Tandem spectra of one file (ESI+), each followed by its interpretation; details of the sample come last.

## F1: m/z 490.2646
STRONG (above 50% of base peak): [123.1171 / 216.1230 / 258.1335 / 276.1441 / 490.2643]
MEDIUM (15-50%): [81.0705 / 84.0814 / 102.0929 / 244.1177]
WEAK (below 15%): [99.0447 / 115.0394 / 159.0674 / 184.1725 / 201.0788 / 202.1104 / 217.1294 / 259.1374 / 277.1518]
Tentative composition C23H40NO10+. A better scan would help confirm this. RT 2.5 min.
Assigned peaks: 81.0705 C6H9+; 84.0814 C5H10N+; 99.0447 C5H7O2+; 115.0394 C5H7O3+; 201.0788 C12H11NO2+•; 216.1230 C10H18NO4+; 244.1177 C11H18NO5+; 258.1335 C12H20NO5+; 276.1441 C12H22NO6+; 490.2643 C23H40NO10+ (precursor)

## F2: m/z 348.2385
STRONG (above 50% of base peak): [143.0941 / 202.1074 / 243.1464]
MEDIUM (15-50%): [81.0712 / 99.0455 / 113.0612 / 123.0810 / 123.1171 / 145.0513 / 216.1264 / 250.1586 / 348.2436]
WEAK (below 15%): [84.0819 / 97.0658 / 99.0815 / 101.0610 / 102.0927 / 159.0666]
C17H34NO6+; most likely C17H33NO6 as [M+H]+. No structure assigned. A better scan would help confirm this. RT 2.5 min.
Assigned peaks: 84.0819 C5H10N+; 97.0658 C6H9O+; 99.0815 C6H11O+; 101.0610 C5H9O2+; 102.0927 C5H12NO+; 123.0810 C8H11O+; 159.0666 C7H11O4+; 202.1074 C9H16NO4+

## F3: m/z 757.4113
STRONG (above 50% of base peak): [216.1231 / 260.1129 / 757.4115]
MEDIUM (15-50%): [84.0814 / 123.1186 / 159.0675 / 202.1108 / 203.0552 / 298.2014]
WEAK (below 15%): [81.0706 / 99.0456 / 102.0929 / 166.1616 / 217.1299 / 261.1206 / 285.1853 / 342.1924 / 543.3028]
Small ions: 84.0814 C5H10N+, 81.0706 C6H9+. RT 2.5 min.

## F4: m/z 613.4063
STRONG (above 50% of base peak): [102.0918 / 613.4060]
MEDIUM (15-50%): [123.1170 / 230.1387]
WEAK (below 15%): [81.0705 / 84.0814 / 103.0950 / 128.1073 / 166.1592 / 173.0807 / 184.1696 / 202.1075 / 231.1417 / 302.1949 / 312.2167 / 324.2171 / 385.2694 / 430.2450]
C32H57N2O9+; most likely C32H56N2O9 as [M+H]+. No structure assigned. Likely class: Carboxylic acids and derivatives. RT 2.5 min.
Ranked candidates for C32H56N2O9 [M+H]+: CCOC(=O)CCC(=O)OCCN1C(C)(C)CC(OC(=O)CCC(=O)OC2CC(C)(C)N(CCO)C(C)(C)C2)CC1(C)C (in silico) (16%); none of these (84%)
Assigned peaks: 81.0705 C6H9+; 84.0814 C5H10N+; 102.0918 C5H12NO+; 128.1073 C7H14NO+; 173.0807 C8H13O4+; 184.1696 C11H22NO+; 202.1075 C9H16NO4+; 230.1387 C11H20NO4+; 312.2167 C17H30NO4+; 385.2694 C20H37N2O5+; 613.4060 C32H57N2O9+ (precursor)

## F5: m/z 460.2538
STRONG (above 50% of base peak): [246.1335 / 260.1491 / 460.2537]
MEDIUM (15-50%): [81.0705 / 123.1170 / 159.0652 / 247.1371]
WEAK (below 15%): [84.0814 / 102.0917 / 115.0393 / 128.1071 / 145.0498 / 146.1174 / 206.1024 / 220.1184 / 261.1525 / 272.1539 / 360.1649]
C22H38NO9+; most likely C22H37NO9 as [M+H]+. No structure assigned. A better scan would help confirm this. RT 2.5 min.
Ranked candidates for C22H37NO9 [M+H]+: COC(=O)CCC(=O)OCCOC(=O)CCC(=O)OCCN1C(C)(C)CC(O)CC1(C)C (in silico) (13%); none of these (87%)
Assigned peaks: 81.0705 C6H9+; 84.0814 C5H10N+; 102.0917 C5H12NO+; 115.0393 C5H7O3+; 128.1071 C7H14NO+; 145.0498 C6H9O4+; 146.1174 C7H16NO2+; 159.0652 C7H11O4+; 206.1024 C8H16NO5+; 220.1184 C9H18NO5+; 246.1335 C11H20NO5+; 260.1491 C12H22NO5+; 360.1649 C16H26NO8+; 460.2537 C22H38NO9+ (precursor)

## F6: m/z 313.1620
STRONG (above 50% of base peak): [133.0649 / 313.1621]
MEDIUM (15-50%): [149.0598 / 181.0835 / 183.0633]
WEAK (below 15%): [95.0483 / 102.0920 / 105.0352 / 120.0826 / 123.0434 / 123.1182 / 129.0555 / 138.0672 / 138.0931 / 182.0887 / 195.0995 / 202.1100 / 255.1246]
Small ions: 129.0555 C6H9O3+, 102.0920 C5H12NO+. RT 2.5 min.

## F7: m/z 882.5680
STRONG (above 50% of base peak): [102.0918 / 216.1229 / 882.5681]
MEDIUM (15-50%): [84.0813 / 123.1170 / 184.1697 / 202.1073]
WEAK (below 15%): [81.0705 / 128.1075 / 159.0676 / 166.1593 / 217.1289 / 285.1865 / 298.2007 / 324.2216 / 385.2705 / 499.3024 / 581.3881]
Small ions: 166.1593 C11H20N+, 128.1075 C7H14NO+, 102.0918 C5H12NO+, 84.0813 C5H10N+, 81.0705 C6H9+. RT 2.5 min.

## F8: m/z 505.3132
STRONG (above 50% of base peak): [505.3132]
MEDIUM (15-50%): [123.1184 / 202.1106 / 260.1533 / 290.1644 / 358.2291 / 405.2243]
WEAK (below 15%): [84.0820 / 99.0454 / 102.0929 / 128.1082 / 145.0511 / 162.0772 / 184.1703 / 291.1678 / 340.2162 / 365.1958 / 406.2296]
Small ions: 128.1082 C7H14NO+. RT 2.5 min.

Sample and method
Listed for the study as a whole: Homo sapiens, environmental samples
MS platform: Orbitrap (Q-Exactive)
Preparation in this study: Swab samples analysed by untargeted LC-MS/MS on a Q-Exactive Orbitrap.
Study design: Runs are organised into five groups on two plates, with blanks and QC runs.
Material: swab
MassIVE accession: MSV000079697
